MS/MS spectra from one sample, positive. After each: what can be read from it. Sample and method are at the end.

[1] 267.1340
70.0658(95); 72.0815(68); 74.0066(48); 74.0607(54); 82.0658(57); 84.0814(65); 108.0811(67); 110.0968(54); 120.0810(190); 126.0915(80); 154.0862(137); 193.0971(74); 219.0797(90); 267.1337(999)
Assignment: Best ion formula, uncertain: C13H19N2O4+. (p = 0.61). tR 8.0 min.
Annotated peaks: 70.0658 C4H8N+; 72.0815 C4H10N+; 74.0607 C3H8NO+; 82.0658 C5H8N+; 84.0814 C5H10N+; 108.0811 C7H10N+; 110.0968 C7H12N+; 120.0810 C8H10N+; 126.0915 C7H12NO+; 154.0862 C8H12NO2+; 193.0971 C10H13N2O2+; 267.1337 precursor
Candidates for C13H18N2O4 [M+H]+, with the chance of each: 19% H-Thr-Phe-OH, CC(O)C(N)C(=O)NC(Cc1ccccc1)C(=O)O; 81% other

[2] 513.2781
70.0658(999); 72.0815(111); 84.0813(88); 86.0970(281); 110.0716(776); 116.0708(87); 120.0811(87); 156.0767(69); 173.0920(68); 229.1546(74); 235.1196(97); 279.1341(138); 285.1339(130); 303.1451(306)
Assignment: Fragments with one fitting formula: 173.0920 C7H13N2O3+, 156.0767 C6H10N3O2+, 120.0811 C8H10N+, 116.0708 C5H10NO2+, 110.0716 C5H8N3+, 86.0970 C5H12N+, 84.0813 C5H10N+. tR 7.9 min.

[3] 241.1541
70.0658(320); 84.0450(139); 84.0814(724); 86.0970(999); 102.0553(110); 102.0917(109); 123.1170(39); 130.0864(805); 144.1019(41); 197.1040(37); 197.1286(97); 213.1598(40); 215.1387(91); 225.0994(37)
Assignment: Fragments with one fitting formula: 130.0864 C6H12NO2+, 102.0917 C5H12NO+, 102.0553 C4H8NO2+, 86.0970 C5H12N+. tR 7.8 min.

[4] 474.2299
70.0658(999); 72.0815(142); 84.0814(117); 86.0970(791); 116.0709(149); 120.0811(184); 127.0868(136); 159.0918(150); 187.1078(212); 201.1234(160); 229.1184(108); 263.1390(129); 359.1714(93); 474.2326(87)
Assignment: Fragments with one fitting formula: 159.0918 C10H11N2+, 127.0868 C6H11N2O+, 120.0811 C8H10N+, 116.0709 C5H10NO2+, 86.0970 C5H12N+, 84.0814 C5H10N+. tR 8.0 min.

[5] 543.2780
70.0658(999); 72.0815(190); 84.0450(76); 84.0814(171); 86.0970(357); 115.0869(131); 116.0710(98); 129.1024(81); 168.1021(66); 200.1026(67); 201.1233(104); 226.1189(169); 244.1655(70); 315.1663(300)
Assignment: Best ion formula, uncertain: C23H39N6O9+. The call may need more than this one scan. (p = 0.63). tR 7.8 min.
Annotated peaks: 70.0658 C4H8N+; 72.0815 C4H10N+; 84.0450 C4H6NO+; 84.0814 C5H10N+; 86.0970 C5H12N+; 115.0869 C5H11N2O+; 116.0710 C5H10NO2+; 129.1024 C6H13N2O+; 168.1021 C9H14NO2+; 200.1026 C8H14N3O3+; 201.1233 C9H17N2O3+; 226.1189 C10H16N3O3+; 244.1655 C11H22N3O3+; 315.1663 C13H23N4O5+

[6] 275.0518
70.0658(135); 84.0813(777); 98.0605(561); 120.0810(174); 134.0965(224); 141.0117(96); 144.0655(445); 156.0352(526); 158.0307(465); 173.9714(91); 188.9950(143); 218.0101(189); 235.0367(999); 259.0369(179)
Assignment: Fragments with one fitting formula: 144.0655 C6H10NO3+. tR 8.0 min.

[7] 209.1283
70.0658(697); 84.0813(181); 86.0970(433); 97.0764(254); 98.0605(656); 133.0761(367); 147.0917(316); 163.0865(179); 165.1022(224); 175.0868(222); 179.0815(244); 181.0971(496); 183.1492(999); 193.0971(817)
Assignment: Best ion formula, uncertain: C11H17N2O2+. This ion alone may not settle the call. (p = 0.73). tR 8.0 min.
Annotated peaks: 70.0658 C4H8N+; 84.0813 C5H10N+; 86.0970 C5H12N+; 97.0764 C5H9N2+; 98.0605 C5H8NO+; 133.0761 C8H9N2+; 147.0917 C9H11N2+; 163.0865 C9H11N2O+; 165.1022 C9H13N2O+; 175.0868 C10H11N2O+; 179.0815 C9H11N2O2+; 181.0971 C9H13N2O2+; 193.0971 C10H13N2O2+

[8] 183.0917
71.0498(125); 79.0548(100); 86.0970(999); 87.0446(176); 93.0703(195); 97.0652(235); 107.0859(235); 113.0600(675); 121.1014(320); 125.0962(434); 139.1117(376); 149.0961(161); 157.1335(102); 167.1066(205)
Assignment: Best ion formula, uncertain: C12H11N2+. The call may need more than this one scan. Some main peaks are unassigned, so the spectrum may be mixed. tR 8.0 min.

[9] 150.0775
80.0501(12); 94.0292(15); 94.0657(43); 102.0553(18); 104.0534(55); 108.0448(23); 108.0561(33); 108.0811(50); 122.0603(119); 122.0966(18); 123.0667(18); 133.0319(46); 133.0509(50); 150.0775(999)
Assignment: Ion C6H8N5+, likely [M+H]+ of C6H7N5; structure open. tR 7.9 min.

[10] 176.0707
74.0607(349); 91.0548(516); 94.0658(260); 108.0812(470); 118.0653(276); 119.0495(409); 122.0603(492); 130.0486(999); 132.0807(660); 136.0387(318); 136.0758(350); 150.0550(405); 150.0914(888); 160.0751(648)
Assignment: Best ion formula, uncertain: C10H10NO2+. (p = 0.57). tR 8.0 min.
Annotated peaks: 91.0548 C7H7+; 94.0658 C6H8N+; 118.0653 C8H8N+; 119.0495 C8H7O+; 122.0603 C7H8NO+; 132.0807 C9H10N+; 136.0387 C7H6NO2+; 150.0550 C8H8NO2+

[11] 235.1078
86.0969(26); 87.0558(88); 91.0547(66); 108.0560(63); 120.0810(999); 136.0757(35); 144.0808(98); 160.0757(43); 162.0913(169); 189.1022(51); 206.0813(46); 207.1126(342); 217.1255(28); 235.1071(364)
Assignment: Tentatively CYCLO(-PHE-SER), O=C1NC(Cc2ccccc2)C(=O)NC1CO or a related isomer (C12H14N2O3, [M+H]+). Likely class: Carboxylic acids and derivatives. (p = 0.60). tR 7.9 min.
Annotated peaks: 87.0558 C3H7N2O+; 91.0547 C7H7+; 120.0810 C8H10N+; 144.0808 C10H10N+; 160.0757 C10H10NO+; 162.0913 C10H12NO+; 189.1022 C11H13N2O+; 206.0813 C11H12NO3+; 207.1126 C11H15N2O2+; 235.1071 precursor
Candidates, with the chance of each: 60% CYCLO(-PHE-SER), O=C1NC(Cc2ccccc2)C(=O)NC1CO as [M+H]+; 6% Ser-phe, NC(CO)C(=O)NC(Cc1ccccc1)C(=O)O as [M+H-H2O]+; 34% other

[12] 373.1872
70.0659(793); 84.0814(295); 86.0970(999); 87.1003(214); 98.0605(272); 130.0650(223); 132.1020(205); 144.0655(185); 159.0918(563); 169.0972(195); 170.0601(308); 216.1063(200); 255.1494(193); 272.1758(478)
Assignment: Fragments with one fitting formula: 169.0972 C8H13N2O2+, 159.0918 C10H11N2+, 144.0655 C6H10NO3+, 132.1020 C6H14NO2+, 130.0650 C9H8N+, 98.0605 C5H8NO+. tR 8.0 min.

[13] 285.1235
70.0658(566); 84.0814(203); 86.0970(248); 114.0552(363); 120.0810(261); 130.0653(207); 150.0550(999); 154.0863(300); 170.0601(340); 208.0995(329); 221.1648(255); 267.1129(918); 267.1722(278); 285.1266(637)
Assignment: Precursor loses H2O to 267.1129. Fragments with one fitting formula: 130.0653 C9H8N+, 120.0810 C8H10N+, 114.0552 C5H8NO2+, 86.0970 C5H12N+. tR 8.0 min.

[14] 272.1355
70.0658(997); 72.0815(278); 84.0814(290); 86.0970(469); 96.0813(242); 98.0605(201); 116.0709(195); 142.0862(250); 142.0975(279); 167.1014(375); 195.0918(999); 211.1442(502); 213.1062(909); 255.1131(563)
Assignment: Best ion formula, uncertain: C10H18N5O4+. (p = 0.68). tR 7.9 min.
Annotated peaks: 70.0658 C4H8N+; 72.0815 C4H10N+; 84.0814 C5H10N+; 86.0970 C5H12N+; 96.0813 C6H10N+; 98.0605 C5H8NO+; 116.0709 C5H10NO2+; 142.0862 C7H12NO2+; 142.0975 C6H12N3O+

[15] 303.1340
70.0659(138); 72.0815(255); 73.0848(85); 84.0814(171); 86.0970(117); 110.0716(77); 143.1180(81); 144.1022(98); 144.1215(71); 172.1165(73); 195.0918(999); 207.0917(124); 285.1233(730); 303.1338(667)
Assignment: Tentatively Aspergillspin B, OCC(O)C(O)CC(O)c1nccc2c1[nH]c1ccccc12 (C16H18N2O4, [M+H]+). (p = 0.65). tR 7.8 min.
Annotated peaks: 70.0659 C4H8N+; 72.0815 C4H10N+; 84.0814 C5H10N+; 86.0970 C5H12N+; 144.1022 C7H14NO2+; 195.0918 C13H11N2+; 207.0917 C14H11N2+; 285.1233 C16H17N2O3+; 303.1338 precursor
Candidates for C16H18N2O4 [M+H]+, with the chance of each: 65% Aspergillspin B, OCC(O)C(O)CC(O)c1nccc2c1[nH]c1ccccc12; 35% other

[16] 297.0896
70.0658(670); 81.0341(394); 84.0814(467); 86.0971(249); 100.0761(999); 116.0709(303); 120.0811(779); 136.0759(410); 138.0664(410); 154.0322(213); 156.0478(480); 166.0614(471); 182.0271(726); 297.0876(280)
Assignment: Fragments with one fitting formula: 136.0759 C8H10NO+, 120.0811 C8H10N+, 116.0709 C5H10NO2+, 100.0761 C5H10NO+. tR 7.8 min.

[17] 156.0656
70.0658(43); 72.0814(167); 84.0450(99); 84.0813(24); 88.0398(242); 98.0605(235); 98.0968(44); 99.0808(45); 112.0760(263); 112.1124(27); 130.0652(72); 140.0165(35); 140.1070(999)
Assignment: Composition C7H10NO3+; not identified further. Some main peaks are unassigned, so the spectrum may be mixed. tR 7.8 min.

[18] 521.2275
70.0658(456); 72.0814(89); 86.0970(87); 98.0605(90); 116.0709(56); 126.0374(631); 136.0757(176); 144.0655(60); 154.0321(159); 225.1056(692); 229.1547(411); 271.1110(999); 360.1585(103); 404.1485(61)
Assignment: Candidate ion formulas, none certain: C21H37N4O9S+ 0.22. Fragments with one fitting formula: 144.0655 C6H10NO3+, 136.0757 C8H10NO+, 116.0709 C5H10NO2+, 98.0605 C5H8NO+, 86.0970 C5H12N+. tR 7.9 min.

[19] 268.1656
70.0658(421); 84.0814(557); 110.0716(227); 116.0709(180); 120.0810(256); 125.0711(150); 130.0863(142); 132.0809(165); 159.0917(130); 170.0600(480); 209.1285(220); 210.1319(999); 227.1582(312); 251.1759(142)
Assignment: Composition C13H22N3O3+; not identified further. This ion alone may not settle the call. (p = 0.98). tR 7.9 min.
Annotated peaks: 70.0658 C4H8N+; 84.0814 C5H10N+; 110.0716 C5H8N3+; 116.0709 C5H10NO2+; 120.0810 C8H10N+; 125.0711 C6H9N2O+; 130.0863 C6H12NO2+; 132.0809 C9H10N+; 159.0917 C10H11N2+; 209.1285 C11H17N2O2+

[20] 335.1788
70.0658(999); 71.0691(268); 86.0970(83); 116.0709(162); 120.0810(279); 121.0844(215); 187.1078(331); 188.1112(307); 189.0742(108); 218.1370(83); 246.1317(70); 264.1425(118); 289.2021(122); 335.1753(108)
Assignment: Fragments with one fitting formula: 120.0810 C8H10N+, 116.0709 C5H10NO2+, 86.0970 C5H12N+. tR 7.8 min.

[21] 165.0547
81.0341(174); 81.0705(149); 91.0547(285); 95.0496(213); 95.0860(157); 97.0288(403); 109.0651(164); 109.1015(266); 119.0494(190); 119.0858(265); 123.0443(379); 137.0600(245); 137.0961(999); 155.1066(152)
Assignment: Composition C9H9O3+; not identified further. (p = 0.91). tR 7.9 min.
Annotated peaks: 81.0341 C5H5O+; 81.0705 C6H9+; 91.0547 C7H7+; 95.0496 C6H7O+; 97.0288 C5H5O2+; 109.0651 C7H9O+; 119.0494 C8H7O+; 123.0443 C7H7O2+; 137.0600 C8H9O2+

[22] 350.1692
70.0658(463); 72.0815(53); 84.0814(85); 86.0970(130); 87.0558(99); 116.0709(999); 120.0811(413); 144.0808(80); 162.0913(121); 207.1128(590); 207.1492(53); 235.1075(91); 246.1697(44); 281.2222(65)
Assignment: Fragments with one fitting formula: 144.0808 C10H10N+, 120.0811 C8H10N+, 116.0709 C5H10NO2+, 87.0558 C3H7N2O+, 86.0970 C5H12N+. tR 8.0 min.

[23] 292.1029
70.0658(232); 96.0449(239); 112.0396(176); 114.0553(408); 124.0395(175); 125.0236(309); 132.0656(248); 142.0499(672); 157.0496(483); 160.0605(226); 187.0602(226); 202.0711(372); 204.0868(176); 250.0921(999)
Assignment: Ion C11H18NO8+, likely [M+H]+ of C11H17NO8; structure open. (p = 0.77). tR 7.9 min.
Annotated peaks: 70.0658 C4H8N+; 96.0449 C5H6NO+; 112.0396 C5H6NO2+; 114.0553 C5H8NO2+; 124.0395 C6H6NO2+; 125.0236 C6H5O3+; 132.0656 C5H10NO3+; 142.0499 C6H8NO3+; 157.0496 C7H9O4+; 160.0605 C6H10NO4+; 187.0602 C8H11O5+; 202.0711 C8H12NO5+; 204.0868 C8H14NO5+; 250.0921 C9H16NO7+

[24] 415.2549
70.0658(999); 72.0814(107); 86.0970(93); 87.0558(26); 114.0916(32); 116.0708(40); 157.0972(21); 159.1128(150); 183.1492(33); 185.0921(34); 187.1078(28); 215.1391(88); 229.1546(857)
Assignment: Tentatively CCC(C)C(NC(=O)C1CCCN1C(=O)C(NC(=O)C(N)CO)C(C)C)C(=O)O or a related isomer (C19H34N4O6, [M+H]+). (p = 0.52). tR 7.8 min.
Annotated peaks: 70.0658 C4H8N+; 72.0814 C4H10N+; 86.0970 C5H12N+; 159.1128 C7H15N2O2+; 215.1391 C10H19N2O3+; 229.1546 C11H21N2O3+
Candidates for C19H34N4O6 [M+H]+, with the chance of each: 18% CCC(C)C(NC(=O)C1CCCN1C(=O)C(NC(=O)C(N)CO)C(C)C)C(=O)O; 4% CCC(C)C(NC(=O)C1CCCN1C(=O)C(CO)NC(=O)C(N)C(C)C)C(=O)O (in silico); 78% other

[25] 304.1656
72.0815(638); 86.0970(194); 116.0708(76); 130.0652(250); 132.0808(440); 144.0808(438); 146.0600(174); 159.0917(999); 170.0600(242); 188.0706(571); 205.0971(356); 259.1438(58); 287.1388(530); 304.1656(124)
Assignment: Likely Val-trp, CC(C)C(N)C(=O)NC(Cc1c[nH]c2ccccc12)C(=O)O or a close isomer (C16H21N3O3, [M+H]+). (p = 0.74). tR 7.9 min.
Annotated peaks: 72.0815 C4H10N+; 86.0970 C5H12N+; 116.0708 C5H10NO2+; 130.0652 C9H8N+; 132.0808 C9H10N+; 144.0808 C10H10N+; 146.0600 C9H8NO+; 159.0917 C10H11N2+; 170.0600 C11H8NO+; 188.0706 C11H10NO2+; 205.0971 C11H13N2O2+; 259.1438 C15H19N2O2+; 287.1388 C16H19N2O3+; 304.1656 precursor
Candidates for C16H21N3O3 [M+H]+, with the chance of each: 74% Val-trp, CC(C)C(N)C(=O)NC(Cc1c[nH]c2ccccc12)C(=O)O; 4% tryptophylvaline, CC(C)C(NC(=O)C(N)Cc1c[nH]c2ccccc12)C(=O)O; 3% 2-(2-aminopentanoylamino)-3-(1H-indol-3-yl)propanoic acid, CCCC(N)C(=O)NC(Cc1c[nH]c2ccccc12)C(=O)O; 19% other

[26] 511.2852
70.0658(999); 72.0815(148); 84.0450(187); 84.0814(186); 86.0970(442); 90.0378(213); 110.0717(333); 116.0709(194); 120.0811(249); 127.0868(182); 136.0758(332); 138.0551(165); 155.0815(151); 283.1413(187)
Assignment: Fragments with one fitting formula: 155.0815 C7H11N2O2+, 138.0551 C7H8NO2+, 136.0758 C8H10NO+, 127.0868 C6H11N2O+, 120.0811 C8H10N+, 116.0709 C5H10NO2+, 110.0717 C5H8N3+. tR 7.8 min.

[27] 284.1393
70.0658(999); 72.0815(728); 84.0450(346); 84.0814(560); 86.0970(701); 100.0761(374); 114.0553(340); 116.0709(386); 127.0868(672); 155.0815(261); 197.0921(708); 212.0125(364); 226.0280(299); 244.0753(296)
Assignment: Ion C16H18N3O2+, likely [M+H]+ of C16H17N3O2; structure open. (p = 0.86). tR 8.0 min.
Annotated peaks: 70.0658 C4H8N+; 72.0815 C4H10N+; 84.0450 C4H6NO+; 84.0814 C5H10N+; 86.0970 C5H12N+; 100.0761 C5H10NO+; 114.0553 C5H8NO2+; 116.0709 C5H10NO2+; 127.0868 C6H11N2O+; 155.0815 C7H11N2O2+

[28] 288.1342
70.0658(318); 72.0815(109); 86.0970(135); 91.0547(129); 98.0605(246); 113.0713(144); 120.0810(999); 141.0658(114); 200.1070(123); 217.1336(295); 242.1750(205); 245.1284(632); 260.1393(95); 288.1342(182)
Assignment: Best ion formula, uncertain: C15H18N3O3+. (p = 0.79). tR 8.1 min.
Annotated peaks: 70.0658 C4H8N+; 72.0815 C4H10N+; 86.0970 C5H12N+; 91.0547 C7H7+; 98.0605 C5H8NO+; 113.0713 C5H9N2O+; 120.0810 C8H10N+; 141.0658 C6H9N2O2+; 200.1070 C13H14NO+; 217.1336 C13H17N2O+; 245.1284 C14H17N2O2+; 260.1393 C14H18N3O2+; 288.1342 precursor

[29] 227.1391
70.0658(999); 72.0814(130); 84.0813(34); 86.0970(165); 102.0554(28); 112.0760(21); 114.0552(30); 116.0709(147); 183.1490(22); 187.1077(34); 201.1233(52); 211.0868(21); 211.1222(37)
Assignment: Ion C11H19N2O3+, likely [M+H]+ of C11H18N2O3; structure open. Likely class: Carboxylic acids and derivatives. (p = 0.82). tR 7.9 min.
Annotated peaks: 70.0658 C4H8N+; 72.0814 C4H10N+; 86.0970 C5H12N+; 116.0709 C5H10NO2+; 201.1233 C9H17N2O3+

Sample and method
Species: Streptomyces clavuligerus
Strain: ATCC 27064
Genotype: wild type
Title: Streptomyces clavuligerus Lab
